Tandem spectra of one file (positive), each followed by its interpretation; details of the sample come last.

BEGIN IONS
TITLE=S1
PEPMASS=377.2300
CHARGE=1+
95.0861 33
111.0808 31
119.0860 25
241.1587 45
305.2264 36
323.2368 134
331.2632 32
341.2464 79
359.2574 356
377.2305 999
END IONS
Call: Ion formula probably C20H34NaO5+. RT 451 s.

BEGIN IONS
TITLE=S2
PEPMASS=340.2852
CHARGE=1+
81.0689 155
93.0687 89
95.0843 172
107.0842 92
109.0998 88
121.0997 121
135.1152 97
304.2638 643 C20H34NO+ (2 H2O lost)
322.2745 956 C20H36NO2+ (H2O lost)
340.2855 999 C20H38NO3+ precursor
END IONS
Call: Ion formula probably C20H38NO3+. Another ion of the same compound would help confirm this. RT 452 s.

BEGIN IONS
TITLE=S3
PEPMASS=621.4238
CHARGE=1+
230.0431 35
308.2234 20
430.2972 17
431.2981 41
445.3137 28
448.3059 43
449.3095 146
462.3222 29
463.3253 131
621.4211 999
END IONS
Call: No annotation. RT 454 s.

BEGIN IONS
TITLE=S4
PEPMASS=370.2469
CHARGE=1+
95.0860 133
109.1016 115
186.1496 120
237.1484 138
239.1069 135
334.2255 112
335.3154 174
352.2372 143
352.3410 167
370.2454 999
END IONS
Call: Losses from the precursor: H2O to 352.2372, 2 H2O to 334.2255. Small ions: 109.1016 C8H13+, 95.0860 C7H11+. RT 455 s.

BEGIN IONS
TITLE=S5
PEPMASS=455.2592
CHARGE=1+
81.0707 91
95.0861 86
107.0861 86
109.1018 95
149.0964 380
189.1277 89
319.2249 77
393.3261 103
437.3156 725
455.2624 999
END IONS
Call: Small ions: 109.1018 C8H13+, 107.0861 C8H11+, 95.0861 C7H11+, 81.0707 C6H9+. RT 457 s.

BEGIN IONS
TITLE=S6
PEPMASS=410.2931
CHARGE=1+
81.0706 94 C6H9+
85.0291 89 C4H5O2+
91.0548 87 C7H7+
95.0861 86 C7H11+
107.0860 71 C8H11+
109.1017 176 C8H13+
119.0859 139 C9H11+
133.1014 148 C10H13+
189.1641 243 C14H21+
410.2897 999 C23H40NO5+ precursor
END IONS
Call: C23H40NO5+; most likely C23H39NO5 as [M+H]+. No structure assigned. RT 464 s.

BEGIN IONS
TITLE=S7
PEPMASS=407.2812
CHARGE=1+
83.0611 228
84.0450 370
95.0861 197 C7H11+
121.1015 195 C9H13+
129.0661 594
130.0501 999
147.0766 512
335.2373 357 C24H31O+ (H8O4 lost)
353.2477 521 C24H33O2+ (3 H2O lost)
371.2579 221 C24H35O3+ (2 H2O lost)
END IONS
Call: C24H39O5+; most likely C24H38O5 as [M+H]+. No structure assigned. Class: Steroids and steroid derivatives. RT 468 s.

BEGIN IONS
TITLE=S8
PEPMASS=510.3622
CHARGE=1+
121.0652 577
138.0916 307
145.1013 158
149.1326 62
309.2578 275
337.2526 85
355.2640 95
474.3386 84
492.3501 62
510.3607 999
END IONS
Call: Small ions: 149.1326 C11H17+, 145.1013 C11H13+, 121.0652 C8H9O+. RT 492 s.

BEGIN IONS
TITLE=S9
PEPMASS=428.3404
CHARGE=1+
81.0706 109 C6H9+
86.0971 999 C5H12N+
95.0861 122 C7H11+
109.1017 76 C8H13+
130.0502 71 C5H8NO3+
132.1022 594 C6H14NO2+
148.0606 64 C5H10NO4+
279.2317 63 C18H31O2+
382.3324 95 C23H44NO3+ (CH2O2 lost)
410.3223 83
END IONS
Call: C24H46NO5+; most likely C24H45NO5 as [M+H]+. No structure assigned. Class: Carboxylic acids and derivatives. RT 502 s.

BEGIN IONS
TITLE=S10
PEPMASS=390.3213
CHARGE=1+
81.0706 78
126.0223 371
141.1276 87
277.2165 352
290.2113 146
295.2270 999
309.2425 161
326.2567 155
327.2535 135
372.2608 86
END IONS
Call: Small ions: 81.0706 C6H9+. RT 505 s.

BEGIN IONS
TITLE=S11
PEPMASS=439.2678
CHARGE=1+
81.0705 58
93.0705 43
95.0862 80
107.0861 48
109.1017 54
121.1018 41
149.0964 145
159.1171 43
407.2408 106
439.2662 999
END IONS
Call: Losses from the precursor: CH4O to 407.2408. Small ions: 159.1171 C12H15+, 121.1018 C9H13+, 109.1017 C8H13+, 107.0861 C8H11+, 95.0862 C7H11+, 93.0705 C7H9+, 81.0705 C6H9+. Formula candidates: C22H40NaO7+ 0.12. RT 506 s.

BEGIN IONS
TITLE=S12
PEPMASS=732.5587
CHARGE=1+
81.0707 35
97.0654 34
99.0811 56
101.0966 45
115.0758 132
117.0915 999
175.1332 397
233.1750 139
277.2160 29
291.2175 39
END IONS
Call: Small ions: 117.0915 C6H13O2+, 115.0758 C6H11O2+, 99.0811 C6H11O+. Formula candidates: C47H74NO5+ 0.22; C40H78NO10+ 0.16. RT 511 s.

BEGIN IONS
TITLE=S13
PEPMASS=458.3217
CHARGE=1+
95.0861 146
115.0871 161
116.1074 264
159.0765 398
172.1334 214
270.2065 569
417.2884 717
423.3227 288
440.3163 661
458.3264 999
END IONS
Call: Small ions: 159.0765 C6H11N2O3+, 116.1074 C6H14NO+, 115.0871 C5H11N2O+, 95.0861 C7H11+. RT 517 s.

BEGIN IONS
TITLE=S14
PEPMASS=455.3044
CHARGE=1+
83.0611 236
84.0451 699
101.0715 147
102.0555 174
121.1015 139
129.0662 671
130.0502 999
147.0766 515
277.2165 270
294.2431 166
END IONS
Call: Small ions: 147.0766 C5H11N2O3+, 130.0502 C5H8NO3+, 129.0662 C5H9N2O2+, 121.1015 C9H13+, 102.0555 C4H8NO2+, 101.0715 C4H9N2O+, 84.0451 C4H6NO+, 83.0611 C4H7N2+. Often a marker: 84.0451 (glutamate or glutamine fragment); isomers are possible. RT 528 s.

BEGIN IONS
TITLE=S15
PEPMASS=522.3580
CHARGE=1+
81.0706 224 C6H9+
84.0815 999 C5H10N+
86.0972 264 C5H12N+
95.0860 182 C7H11+
120.0812 470 C8H10N+
121.0436 176
166.0865 539 C9H12NO2+
339.2682 215 C24H35O+
409.3428 463
504.3470 530 C33H46NO3+ (H2O lost)
END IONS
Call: Ion formula probably C33H48NO4+. RT 545 s.

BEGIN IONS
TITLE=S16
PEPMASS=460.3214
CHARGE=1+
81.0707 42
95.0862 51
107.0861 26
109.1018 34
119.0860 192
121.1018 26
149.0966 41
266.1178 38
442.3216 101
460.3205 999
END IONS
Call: Small ions: 149.0966 C10H13O+, 121.1018 C9H13+, 119.0860 C9H11+, 109.1018 C8H13+, 107.0861 C8H11+, 95.0862 C7H11+, 81.0707 C6H9+. RT 546 s.

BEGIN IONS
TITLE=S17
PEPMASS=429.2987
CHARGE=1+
149.0963 217 C10H13O+
155.0856 212 C12H11+
159.1170 204 C12H15+
173.0963 187 C12H13O+
183.1170 186 C14H15+
189.1275 175 C13H17O+
353.2477 387 C24H33O2+ (C3H8O2 lost)
393.2781 250 C27H37O2+ (2 H2O lost)
411.2865 999
429.2978 302 C27H41O4+ precursor
END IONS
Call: Ion formula C27H41O4+; adduct and structure open. Class: Steroids and steroid derivatives. RT 549 s.

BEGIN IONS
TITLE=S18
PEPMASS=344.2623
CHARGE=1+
81.0706 48 C6H9+
83.0862 61 C6H11+
90.0379 97 C3H8NS+
95.0861 49 C7H11+
97.1018 53 C7H13+
226.2530 98 C15H32N+
257.2299 155 C16H33S+ (C3H5NO2 lost)
298.2565 272 C18H36NS+ (CH2O2 lost)
326.2527 48 C19H36NOS+ (H2O lost)
344.2618 999 C19H38NO2S+ precursor
END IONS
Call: C19H38NO2S+; most likely C19H37NO2S as [M+H]+. No structure assigned. Class: Carboxylic acids and derivatives. RT 556 s.
Possible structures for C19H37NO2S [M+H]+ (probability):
  0.05 CCCCCCCCCCCCC=CCNC(CCS)C(=O)O (in silico)
  0.05 CCCCCCCCCCCCCCC1NC(C(=O)O)CCS1 (in silico)
  0.90 not listed

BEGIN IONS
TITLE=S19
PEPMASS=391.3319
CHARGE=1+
145.1015 17 C11H13+
149.0236 69
151.0756 9 C9H11O2+
309.2578 31 C23H33+ (CH10N2O2 lost)
331.3111 157 C22H39N2+ (C2H4O2 lost)
337.2525 13
355.2633 38
373.2735 17
373.3213 199 C24H41N2O+ (H2O lost)
391.3323 999 C24H43N2O2+ precursor
END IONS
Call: Ion formula probably C24H43N2O2+. RT 561 s.

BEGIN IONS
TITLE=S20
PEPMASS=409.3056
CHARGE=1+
81.0706 80 C6H9+
83.0611 154 C4H7N2+
84.0451 311 C4H6NO+
95.0861 74 C7H11+
101.0715 90 C4H9N2O+
109.1017 48 C8H13+
129.0662 452 C5H9N2O2+
130.0502 999 C5H8NO3+
147.0766 341 C5H11N2O3+
263.2372 77 C18H31O+
END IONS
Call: A weak lead: FA 18:2 amide of glutamine, C23H40N2O4, [M+H]+. RT 564 s.

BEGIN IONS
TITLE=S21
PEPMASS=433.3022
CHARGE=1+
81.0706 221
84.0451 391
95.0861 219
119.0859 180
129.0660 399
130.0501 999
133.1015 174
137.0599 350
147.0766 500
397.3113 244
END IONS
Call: Small ions: 147.0766 C5H11N2O3+, 133.1015 C10H13+, 130.0501 C5H8NO3+, 129.0660 C5H9N2O2+, 119.0859 C9H11+, 95.0861 C7H11+, 84.0451 C4H6NO+, 81.0706 C6H9+. Often a marker: 84.0451 (glutamate or glutamine fragment); isomers are possible. RT 567 s.

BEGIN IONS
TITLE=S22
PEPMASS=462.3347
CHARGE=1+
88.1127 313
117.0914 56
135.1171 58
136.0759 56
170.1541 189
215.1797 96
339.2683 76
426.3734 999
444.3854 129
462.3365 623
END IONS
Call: Small ions: 135.1171 C10H15+, 117.0914 C6H13O2+, 88.1127 C5H14N+. RT 567 s.

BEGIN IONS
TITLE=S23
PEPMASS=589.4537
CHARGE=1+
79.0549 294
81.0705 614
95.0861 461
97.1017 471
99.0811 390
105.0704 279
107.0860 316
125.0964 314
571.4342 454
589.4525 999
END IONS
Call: Small ions: 125.0964 C8H13O+, 107.0860 C8H11+, 105.0704 C8H9+, 99.0811 C6H11O+, 97.1017 C7H13+, 95.0861 C7H11+, 81.0705 C6H9+, 79.0549 C6H7+. RT 568 s.

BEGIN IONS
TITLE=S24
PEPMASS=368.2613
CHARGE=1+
81.0706 256 C6H9+
93.0705 134 C7H9+
95.0862 275 C7H11+
106.0504 426
107.0861 90 C8H11+
109.1017 127 C8H13+
121.1016 108 C9H13+
135.1170 86 C10H15+
264.2688 161 C18H34N+
368.2621 999 C21H38NO2S+ precursor
END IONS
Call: C21H38NO2S+; most likely C21H37NO2S as [M+H]+. No structure assigned. Class: Carboxylic acids and derivatives. RT 575 s.
Possible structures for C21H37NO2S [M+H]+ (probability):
  0.15 CCCCCC=CCC=CCCCCCCCC1NC(C(=O)O)CS1 (in silico)
  0.85 not listed

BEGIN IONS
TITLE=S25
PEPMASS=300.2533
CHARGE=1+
76.0401 999 C2H6NO2+
81.0706 207 C6H9+
83.0862 109 C6H11+
85.1019 79 C6H13+
95.0862 263 C7H11+
97.1018 123 C7H13+
109.1017 137 C8H13+
111.1173 69 C8H15+
123.1172 74 C9H15+
283.2459 111
END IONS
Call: C17H34NO3+; most likely C17H33NO3 as [M+H]+. No structure assigned. RT 581 s.
Possible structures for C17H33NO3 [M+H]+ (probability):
  0.30 Gly-C15:0, CCCCCCCCCCCCCCC(=O)NCC(=O)O
  0.70 not listed

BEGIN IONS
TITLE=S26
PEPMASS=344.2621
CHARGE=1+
81.0706 163 C6H9+
83.0862 132 C6H11+
87.0269 135 C4H7S+
95.0861 186 C7H11+
97.1017 93 C7H13+
109.1016 109 C8H13+
240.2687 355 C16H34N+
298.2564 198 C18H36NS+ (CH2O2 lost)
327.2354 138 C19H35O2S+ (NH3 lost)
344.2621 999 C19H38NO2S+ precursor
END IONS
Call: C19H38NO2S+; most likely C19H37NO2S as [M+H]+. No structure assigned. Class: Carboxylic acids and derivatives. RT 588 s.
Possible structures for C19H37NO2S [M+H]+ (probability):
  0.22 CCCCCCCCCCCCCCCC1NC(C(=O)O)CS1 (in silico)
  0.78 not listed

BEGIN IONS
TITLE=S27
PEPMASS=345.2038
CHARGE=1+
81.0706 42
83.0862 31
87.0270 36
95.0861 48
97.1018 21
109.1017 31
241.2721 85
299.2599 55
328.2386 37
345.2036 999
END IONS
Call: Ion formula probably C19H30NaO4+. RT 594 s.

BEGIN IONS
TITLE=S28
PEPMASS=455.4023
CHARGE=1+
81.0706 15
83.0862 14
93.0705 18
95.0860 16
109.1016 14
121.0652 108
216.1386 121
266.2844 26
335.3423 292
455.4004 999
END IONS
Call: Small ions: 121.0652 C8H9O+, 95.0860 C7H11+, 93.0705 C7H9+, 81.0706 C6H9+. RT 602 s.

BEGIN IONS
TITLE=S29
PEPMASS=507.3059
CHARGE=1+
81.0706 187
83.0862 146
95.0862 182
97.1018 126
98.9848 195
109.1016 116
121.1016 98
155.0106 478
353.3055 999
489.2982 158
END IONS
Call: Small ions: 121.1016 C9H13+, 109.1016 C8H13+, 97.1018 C7H13+, 95.0862 C7H11+, 83.0862 C6H11+, 81.0706 C6H9+. Formula candidates: C25H48O8P+ 0.39; C23H49NaO8P+ 0.16. RT 604 s.

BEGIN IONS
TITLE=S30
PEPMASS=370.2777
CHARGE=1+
76.0223 75 C2H6NS+
81.0706 157 C6H9+
83.0862 80 C6H11+
87.0269 92 C4H7S+
95.0861 183 C7H11+
109.1016 98 C8H13+
266.2843 240 C18H36N+
307.2455 59 C20H35S+ (CH5NO2 lost)
324.2720 123 C20H38NS+ (CH2O2 lost)
370.2777 999 C21H40NO2S+ precursor
END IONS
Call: Ion formula probably C21H40NO2S+. RT 607 s.
Possible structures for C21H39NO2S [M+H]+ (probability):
  0.21 CCCCCCCCC=CCCCCCCCC1NC(C(=O)O)CS1 (in silico)
  0.79 not listed

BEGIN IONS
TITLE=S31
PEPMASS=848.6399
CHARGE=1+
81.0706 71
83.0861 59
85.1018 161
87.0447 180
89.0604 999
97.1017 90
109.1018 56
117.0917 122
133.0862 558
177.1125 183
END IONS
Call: Small ions: 133.0862 C6H13O3+, 117.0917 C6H13O2+, 109.1018 C8H13+, 97.1017 C7H13+, 89.0604 C4H9O2+, 87.0447 C4H7O2+, 85.1018 C6H13+, 83.0861 C6H11+, 81.0706 C6H9+. Often a marker: 133.0862 (polyethylene glycol unit), 89.0604 (polyethylene glycol unit); isomers are possible. RT 611 s.

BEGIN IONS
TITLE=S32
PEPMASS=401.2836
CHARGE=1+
95.0861 121 C7H11+
112.0398 120 C5H6NO2+
116.0533 150 C5H10NS+
130.0502 169 C5H8NO3+
240.2688 351 C16H34N+
298.2549 423 C21H32N+
298.2762 492 C18H36NO2+
333.2403 146
384.2569 285 C21H38NO3S+ (NH3 lost)
401.2834 999 C21H41N2O3S+ precursor
END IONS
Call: C21H41N2O3S+; most likely C21H40N2O3S as [M+H]+. No structure assigned. RT 614 s.
Possible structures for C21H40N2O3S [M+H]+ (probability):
  0.19 CCCCCCCCCCCCCCCC1NC(C(=O)NCC(=O)O)CS1 (in silico)
  0.81 not listed

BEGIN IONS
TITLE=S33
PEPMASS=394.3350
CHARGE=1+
81.0706 52 C6H9+
86.0971 999 C5H12N+
95.0861 52 C7H11+
109.1016 29
123.0444 118 C7H7O2+
124.0477 45
132.1021 732 C6H14NO2+
348.3264 55 C23H42NO+ (CH2O2 lost)
376.3288 33
394.3364 31 C24H44NO3+ precursor
END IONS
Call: Probably FA 18:2 amide of leucine, C24H43NO3, as [M+H]+. RT 615 s.

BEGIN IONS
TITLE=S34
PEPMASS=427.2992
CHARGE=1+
81.0706 190 C6H9+
83.0862 103 C6H11+
95.0862 233 C7H11+
97.0112 95 C5H5S+
109.1017 135 C8H13+
165.0913 167 C10H13O2+
266.2845 242 C18H36N+
307.2457 119 C20H35S+
324.2886 465
427.2992 999 C23H43N2O3S+ precursor
END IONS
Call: Ion formula probably C23H43N2O3S+. RT 619 s.

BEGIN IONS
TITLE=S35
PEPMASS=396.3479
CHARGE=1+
81.0706 44 C6H9+
83.0862 19
86.0971 999 C5H12N+
95.0862 35
97.1018 19
109.1016 17
121.1016 23
132.1022 720 C6H14NO2+
135.1171 23
350.3424 37
END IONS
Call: C24H46NO3+; most likely C24H45NO3 as [M+H]+. No structure assigned. Class: Carboxylic acids and derivatives. RT 631 s.

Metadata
Species: Mus musculus
MS platform: Q Exactive
Preparation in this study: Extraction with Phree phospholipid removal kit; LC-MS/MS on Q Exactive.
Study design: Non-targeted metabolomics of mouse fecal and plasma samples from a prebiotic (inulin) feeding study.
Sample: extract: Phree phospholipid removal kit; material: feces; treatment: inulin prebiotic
Study: Plasma and Fecal Samples
MassIVE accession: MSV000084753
